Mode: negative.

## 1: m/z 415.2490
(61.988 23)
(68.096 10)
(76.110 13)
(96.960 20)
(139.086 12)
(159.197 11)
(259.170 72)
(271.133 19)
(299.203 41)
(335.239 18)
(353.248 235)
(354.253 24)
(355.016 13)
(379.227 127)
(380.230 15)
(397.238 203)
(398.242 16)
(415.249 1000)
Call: C25H35O5-; most likely C25H36O5 as [M-H]-. No structure assigned. Collision energy 27.5.

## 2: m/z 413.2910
(59.014 1000) C2H3O2-
Call: C23H41O6-; most likely C23H42O6 as [M-H]-. No structure assigned. Estimated probability 0.89. Collision energy 27.5.

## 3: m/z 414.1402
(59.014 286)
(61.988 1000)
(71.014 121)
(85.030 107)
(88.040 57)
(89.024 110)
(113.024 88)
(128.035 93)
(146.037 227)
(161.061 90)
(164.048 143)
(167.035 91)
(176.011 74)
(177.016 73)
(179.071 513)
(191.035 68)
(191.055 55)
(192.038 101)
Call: By mass alone: 128.035 C5H6NO3-, 113.024 C5H5O3-, 89.024 C3H5O3-, 88.040 C3H6NO2-, 85.030 C4H5O2-, 71.014 C3H3O2-, 59.014 C2H3O2-. Collision energy 27.5.

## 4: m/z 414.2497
(59.014 60) C2H3O2-
(61.988 111)
(83.050 77) C5H7O-
(129.092 163) C7H13O2-
(141.092 71) C8H13O2-
(163.112 53) C11H15O-
(165.128 40) C11H17O-
(185.118 290) C10H17O3-
(197.118 281) C11H17O3-
(209.118 1000) C12H17O3-
(210.122 53)
(227.129 146) C12H19O4-
(291.197 102) C18H27O3-
(309.208 96) C18H29O4-
(327.218 912) C18H31O5-
(328.222 75)
(338.076 62)
(414.250 652) C21H36NO7- (precursor)
Call: Ion formula probably C21H36NO7-. Estimated probability 0.59. Collision energy 27.5.

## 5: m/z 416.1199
(59.014 840) C2H3O2-
(61.988 349)
(71.014 431) C3H3O2-
(73.030 155) C3H5O2-
(89.024 203) C3H5O3-
(101.025 194) C4H5O3-
(122.062 411) C7H8NO-
(130.088 156) C6H12NO2-
(145.077 567)
(152.072 1000) C8H10NO2-
(166.027 372) C8H6O4-•
(175.088 337)
(181.015 178) C8H5O5-
(181.050 417) C9H9O4-
(196.038 159) C9H8O5-•
(211.062 342) C10H11O5-
(340.166 265)
(384.156 737)
Call: Ion formula probably C17H22NO11-. Estimated probability 0.59. Collision energy 27.5.

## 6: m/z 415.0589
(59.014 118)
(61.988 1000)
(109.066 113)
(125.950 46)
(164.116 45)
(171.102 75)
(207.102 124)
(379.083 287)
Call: Losses from the precursor: HCl to 379.083. By mass alone: 171.102 C9H15O3-, 109.066 C7H9O-, 59.014 C2H3O2-. Collision energy 27.5.

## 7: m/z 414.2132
(59.014 1000) C2H3O2-
(61.988 158)
(71.014 282) C3H3O2-
(85.029 174) C4H5O2-
(89.024 321) C3H5O3-
(96.960 145)
(101.024 111) C4H5O3-
(102.056 208) C4H8NO2-
(113.024 230) C5H5O3-
(119.036 112) C4H7O4-
(120.997 111)
(121.065 120) C8H9O-
(128.035 276) C5H6NO3-
(187.108 266)
(293.088 137)
(360.107 132)
(376.937 116)
(414.211 214) C20H32NO8- (precursor)
Call: Ion formula probably C20H32NO8-. This spectrum alone may not be enough to confirm it. Estimated probability 0.67. Collision energy 27.5.

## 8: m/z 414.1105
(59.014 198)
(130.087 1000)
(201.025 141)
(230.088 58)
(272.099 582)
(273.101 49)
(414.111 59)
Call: By mass alone: 130.087 C6H12NO2-, 59.014 C2H3O2-. Collision energy 27.5.

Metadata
Source given for the study: Rostellularia procumbens
Instrument: Q Exactive
Project: Reference metabolome of Rostellularia procumbens, several tissues, redundant spectra removed
